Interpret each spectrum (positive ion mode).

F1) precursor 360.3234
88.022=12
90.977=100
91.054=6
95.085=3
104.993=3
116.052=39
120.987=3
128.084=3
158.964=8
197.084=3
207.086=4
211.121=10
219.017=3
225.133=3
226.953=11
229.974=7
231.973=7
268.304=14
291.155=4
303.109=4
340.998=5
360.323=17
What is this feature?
The ion is C22H43NNaO+. This ion alone may not settle the call. Much of the strong signal is not assigned to this ion. Elutes at 34.4 min.

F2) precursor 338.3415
83.086=2
88.076=1
102.092=1
256.264=100 "C16H34NO+"
257.268=19
258.270=2
338.343=23 "C22H44NO+ precursor"
Best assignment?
[M+H]+ of C22H43NO; probably N-cyclohexylhexadecanamide, CCCCCCCCCCCCCCCC(=O)NC1CCCCC1 or a near isomer. Likely class: Fatty Acyls. Elutes at 34.4 min.
Structure candidates for C22H43NO [M+H]+, most likely first: N-cyclohexylhexadecanamide, CCCCCCCCCCCCCCCC(=O)NC1CCCCC1 0.75 | other 0.25

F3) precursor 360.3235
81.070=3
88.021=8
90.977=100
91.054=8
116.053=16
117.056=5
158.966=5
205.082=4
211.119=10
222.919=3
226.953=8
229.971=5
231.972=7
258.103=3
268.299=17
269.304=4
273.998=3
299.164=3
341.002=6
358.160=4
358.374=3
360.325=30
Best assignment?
The ion is C22H43NNaO+. This ion alone may not settle the call. Much of the strong signal is not assigned to this ion. Elutes at 34.5 min.

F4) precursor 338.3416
83.086=1
88.076=2
102.091=1
256.264=100 "C16H34NO+"
257.268=19
258.271=2
338.343=25 "C22H44NO+ precursor"
What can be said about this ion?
[M+H]+ of C22H43NO; probably N-cyclohexylhexadecanamide, CCCCCCCCCCCCCCCC(=O)NC1CCCCC1 or a near isomer. Likely class: Fatty Acyls. Elutes at 34.5 min.
Structure candidates for C22H43NO [M+H]+, most likely first: N-cyclohexylhexadecanamide, CCCCCCCCCCCCCCCC(=O)NC1CCCCC1 0.75 | other 0.25

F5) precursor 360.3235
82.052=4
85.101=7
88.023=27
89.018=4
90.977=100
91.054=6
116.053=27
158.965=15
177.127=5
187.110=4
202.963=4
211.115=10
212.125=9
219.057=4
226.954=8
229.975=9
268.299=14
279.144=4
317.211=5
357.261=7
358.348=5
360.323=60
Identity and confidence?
The ion is C22H43NNaO+. This ion alone may not settle the call. Much of the strong signal is not assigned to this ion. Elutes at 34.5 min.

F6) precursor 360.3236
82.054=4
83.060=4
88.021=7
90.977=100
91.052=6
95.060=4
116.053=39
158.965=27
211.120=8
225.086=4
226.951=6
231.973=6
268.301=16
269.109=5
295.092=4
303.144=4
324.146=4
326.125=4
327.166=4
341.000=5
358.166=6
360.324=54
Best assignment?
The ion is C22H43NNaO+. This ion alone may not settle the call. Much of the strong signal is not assigned to this ion. Elutes at 34.5 min.

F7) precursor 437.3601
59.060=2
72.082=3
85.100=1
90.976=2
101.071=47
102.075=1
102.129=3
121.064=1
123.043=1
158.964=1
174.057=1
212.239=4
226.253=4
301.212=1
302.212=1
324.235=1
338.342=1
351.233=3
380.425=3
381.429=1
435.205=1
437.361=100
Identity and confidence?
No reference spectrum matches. No formula scored well. By mass alone: 102.129 C6H16N+, 101.071 C4H9N2O+. Elutes at 34.5 min.

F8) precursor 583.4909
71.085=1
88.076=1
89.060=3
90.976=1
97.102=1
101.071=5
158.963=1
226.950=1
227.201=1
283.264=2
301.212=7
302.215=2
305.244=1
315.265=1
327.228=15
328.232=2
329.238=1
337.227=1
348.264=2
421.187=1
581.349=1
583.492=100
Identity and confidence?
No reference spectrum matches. No formula scored well. By mass alone: 101.071 C4H9N2O+, 97.102 C7H13+, 89.060 C4H9O2+, 88.076 C4H10NO+, 71.085 C5H11+. Possible markers: 89.060 (polyethylene glycol unit). Elutes at 34.6 min.

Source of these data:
Organism: Pseudomonas putida
Mass spectrometer: maXis
Preparation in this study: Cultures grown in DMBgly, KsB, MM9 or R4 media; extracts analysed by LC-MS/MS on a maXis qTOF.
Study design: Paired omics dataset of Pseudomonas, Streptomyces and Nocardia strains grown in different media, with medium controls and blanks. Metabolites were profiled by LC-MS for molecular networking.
Strain: BW11M1
Medium: DMBgly
Project: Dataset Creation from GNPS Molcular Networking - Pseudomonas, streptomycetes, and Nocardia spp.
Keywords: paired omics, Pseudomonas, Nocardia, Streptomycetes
